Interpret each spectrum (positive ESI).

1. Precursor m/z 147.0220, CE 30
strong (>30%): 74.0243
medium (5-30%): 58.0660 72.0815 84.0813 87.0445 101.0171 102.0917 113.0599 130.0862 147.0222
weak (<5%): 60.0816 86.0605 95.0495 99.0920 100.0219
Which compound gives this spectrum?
Ion formula probably C4H7N2O2S+. The call may need more than this one scan. Retention time: 407 s.
Fragment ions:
  74.0243: C2H4NO2+ (loss of C2H3NS)
  87.0445: C4H7O2+ (loss of N2S)
  101.0171: C3H5N2S+ (loss of CH2O2)
  147.0222: C4H7N2O2S+ (precursor)

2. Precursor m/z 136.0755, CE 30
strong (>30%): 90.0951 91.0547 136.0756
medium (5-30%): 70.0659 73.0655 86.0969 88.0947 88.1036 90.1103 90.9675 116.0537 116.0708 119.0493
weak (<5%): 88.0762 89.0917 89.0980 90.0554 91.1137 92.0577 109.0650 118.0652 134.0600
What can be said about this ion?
Ion formula C8H10NO+; adduct and structure open. Retention time: 409 s.

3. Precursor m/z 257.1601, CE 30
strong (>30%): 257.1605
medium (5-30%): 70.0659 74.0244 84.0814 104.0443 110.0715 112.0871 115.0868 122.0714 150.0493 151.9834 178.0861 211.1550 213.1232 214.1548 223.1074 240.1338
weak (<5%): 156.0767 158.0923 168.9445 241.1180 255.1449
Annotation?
Ion formula probably C11H21N4O3+. This ion alone may not settle the call. Retention time: 409 s.
Fragment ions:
  70.0659: C4H8N+
  74.0244: C2H4NO2+
  84.0814: C5H10N+
  110.0715: C5H8N3+
  112.0871: C5H10N3+
  115.0868: C5H11N2O+
  122.0714: C6H8N3+
  156.0767: C6H10N3O2+
  158.0923: C6H12N3O2+ (loss of C5H9NO)
  178.0861: C10H12NO2+ (loss of CH9N3O)
  211.1550: C10H19N4O+ (loss of CH2O2)
  213.1232: C10H17N2O3+ (loss of CH4N2)
  214.1548: C10H20N3O2+ (loss of HNCO)
  240.1338: C11H18N3O3+ (loss of NH3)
  257.1605: C11H21N4O3+ (precursor)

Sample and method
Sample origin: Mus musculus gut microbiota
Acquired on: Thermo Q Exactive Orbitrap
Time: 24 h
Dose: 4 g/L
Material: culture medium of fecal microbiota
Method: HILIC positive mode
Treatment: 13C-cellulose
Sample: chromatography: HILIC; SeQuant ZIC-HILIC (150 x 2.1mm, 5um)
Dataset: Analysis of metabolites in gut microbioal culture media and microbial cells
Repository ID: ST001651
